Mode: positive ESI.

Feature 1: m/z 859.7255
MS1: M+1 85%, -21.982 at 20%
185.0761 5
184.0732 100 C5H15NO4P+
184.0521 4
What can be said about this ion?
Tentatively the lipid SM 44:1;O3 (C49H99N2O7P, [M+H]+). (p = 0.65). RT = 18.5 min Collision energy 30.

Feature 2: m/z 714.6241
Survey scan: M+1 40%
413.3250 85 C24H45O5+
129.0549 75 C6H9O3+
111.0441 100 C6H7O2+
95.0852 56 C7H11+
What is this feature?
C42H84NO7+; most likely C42H80O7 as [M+NH4]+. No structure assigned. (p = 0.77). RT = 18.5 min Collision energy 30.

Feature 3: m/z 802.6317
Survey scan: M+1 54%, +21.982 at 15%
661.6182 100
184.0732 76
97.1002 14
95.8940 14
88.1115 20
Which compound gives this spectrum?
Ion formula probably C45H89NO8P+. RT = 18.5 min Collision energy 30.

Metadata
Source: Caenorhabditis elegans
Instrument: Thermo Orbitrap ID-X Tribrid
Method: positive mode lipidomics, C18
Time: day 1 adult
Medium: NGM plates with OP50, 51 mM NaCl
Genotype: wild type
Material: whole worms (day 1 adults)
This injection: sample source: C.Elegans tissue
Data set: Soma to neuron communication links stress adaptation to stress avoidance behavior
